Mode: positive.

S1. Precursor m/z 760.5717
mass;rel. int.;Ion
81.070;21;C6H9+
91.054;23;C7H7+
95.085;24;C7H11+
104.107;100;C5H14NO+
160.097;20;C7H14NO3+
192.123;56;C8H18NO4+
313.275;33;
486.380;87;C27H52NO6+
487.382;24;
504.333;37;C29H46NO6+
Interpretation: Likely formula C45H77NO8 ([M+H]+, ion C45H78NO8+). Class: Glycerolipids. Confidence 0.73. tR 20.6 min.

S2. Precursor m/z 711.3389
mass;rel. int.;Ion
183.924;11;
551.282;25;C37H35N4O+
565.298;25;C38H37N4O+
566.303;18;C35H40N3O4+
579.314;14;C39H39N4O+
580.325;16;
624.316;19;
637.328;29;C39H45N2O6+
638.334;100;C39H46N2O6+•
639.338;35;
Interpretation: Tentative composition C40H47N4O8+. A better scan would help confirm this. Confidence 0.69. tR 20.7 min.

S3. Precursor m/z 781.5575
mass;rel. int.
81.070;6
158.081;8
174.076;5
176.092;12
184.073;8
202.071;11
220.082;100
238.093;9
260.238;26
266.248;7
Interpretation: By mass alone: 174.076 C7H12NO4+, 158.081 C7H12NO3+, 81.070 C6H9+. No formula scored well. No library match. tR 21.1 min.

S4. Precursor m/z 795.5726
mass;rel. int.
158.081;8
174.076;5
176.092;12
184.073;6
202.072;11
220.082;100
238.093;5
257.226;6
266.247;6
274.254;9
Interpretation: By mass alone: 174.076 C7H12NO4+, 158.081 C7H12NO3+. No formula scored well. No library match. tR 21.2 min.

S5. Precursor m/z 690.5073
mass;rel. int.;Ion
144.102;14;C7H14NO2+
162.113;5;C7H16NO3+
236.149;100;C10H22NO5+
414.322;10;C23H44NO5+
432.332;34;
442.363;5;
448.306;7;
460.376;12;
466.317;17;
494.350;10;
Interpretation: Ion formula C37H73NO8P+; adduct and structure open. Class: Glycerophospholipids. A better scan would help confirm this. Confidence 0.94. tR 21.4 min.

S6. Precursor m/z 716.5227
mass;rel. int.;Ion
144.102;11;C7H14NO2+
152.136;4;
236.150;100;C10H22NO5+
356.155;4;
408.067;4;
440.337;14;C25H46NO5+
458.347;35;
476.346;10;
480.344;8;C24H51NO6P+
494.361;17;C25H53NO6P+
Interpretation: Tentative composition C39H75NO8P+. Confidence 0.57. tR 21.5 min.

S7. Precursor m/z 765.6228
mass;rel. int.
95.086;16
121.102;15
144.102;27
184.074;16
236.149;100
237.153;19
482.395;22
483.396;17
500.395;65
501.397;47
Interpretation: By mass alone: 144.102 C7H14NO2+, 121.102 C9H13+, 95.086 C7H11+. No formula scored well. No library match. tR 21.8 min.

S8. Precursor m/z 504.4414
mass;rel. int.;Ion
81.070;8;C6H9+
94.065;7;C6H8N+
95.085;8;C7H11+
109.101;6;C8H13+
119.086;6;C9H11+
224.201;10;C14H26NO+
250.253;8;C17H32N+
262.253;100;C18H32N+
280.264;20;C18H34NO+
440.426;8;C31H54N+
Interpretation: Tentative composition C32H58NO3+. Confidence 0.90. tR 22.3 min.

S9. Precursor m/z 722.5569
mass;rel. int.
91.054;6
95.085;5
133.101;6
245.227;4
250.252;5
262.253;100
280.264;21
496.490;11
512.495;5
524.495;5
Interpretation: By mass alone: 133.101 C10H13+, 95.085 C7H11+. No formula scored well. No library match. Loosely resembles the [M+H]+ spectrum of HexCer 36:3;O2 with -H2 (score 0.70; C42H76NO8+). tR 22.8 min.

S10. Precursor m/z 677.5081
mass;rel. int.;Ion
128.032;26;C3H7NNaO3+
348.252;29;C19H35NNaO3+
373.288;6;
417.278;13;
435.283;100;C22H40N2NaO5+
515.450;6;
590.403;7;C32H57NNaO7+
590.498;46;C33H68NO7+
602.805;6;
659.524;8;
Interpretation: Likely formula C37H70N2O7 ([M+Na]+, ion C37H70N2NaO7+). A better scan would help confirm this. Confidence 0.93. tR 23.7 min.
Structure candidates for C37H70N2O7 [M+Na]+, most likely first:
  CC(C)CCCCCCCCCCCC(=O)OC(CCCCCCCCCCCC(C)C)CC(=O)NCC(=O)NC(CO)C(=O)O (0.43)
  NAGlySer 15:0/17:0, CCCCCCCCCCCCCCC(=O)OC(CCCCCCCC)CCCCCCCC(=O)NCC(=O)NC(CO)C(=O)O (0.06)
  CCCC(C)CCCCCCCCCC(CC(=O)NCC(=O)NC(CO)C(=O)O)OC(=O)CCCCCCCCCCCC(C)C (0.04)
  not listed (0.47)

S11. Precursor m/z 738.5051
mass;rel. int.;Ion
81.070;12;C6H9+
83.085;9;C6H11+
95.085;13;C7H11+
109.101;7;C8H13+
120.966;100;
121.101;11;C9H13+
135.117;11;C10H15+
164.009;68;C2H8NNaO4P+
198.974;17;
575.528;13;
Interpretation: Ion formula C39H74NNaO8P+; adduct and structure open. Class: Glycerophospholipids. Confidence 0.97. tR 24.8 min.

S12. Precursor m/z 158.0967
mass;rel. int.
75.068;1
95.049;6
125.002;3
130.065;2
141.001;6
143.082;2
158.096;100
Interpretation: Precursor loses C2H4 to 130.065. By mass alone: 130.065 C9H8N+. No formula scored well. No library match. tR 25.3 min.

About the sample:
Source given for the study: environmental samples
Mass spectrometer: Q Exactive
Preparation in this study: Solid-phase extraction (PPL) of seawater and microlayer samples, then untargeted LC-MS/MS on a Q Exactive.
Material: total organic matter
Setting: seaspray mesocosm
Extract: solid-phase extraction (PPL)
Project: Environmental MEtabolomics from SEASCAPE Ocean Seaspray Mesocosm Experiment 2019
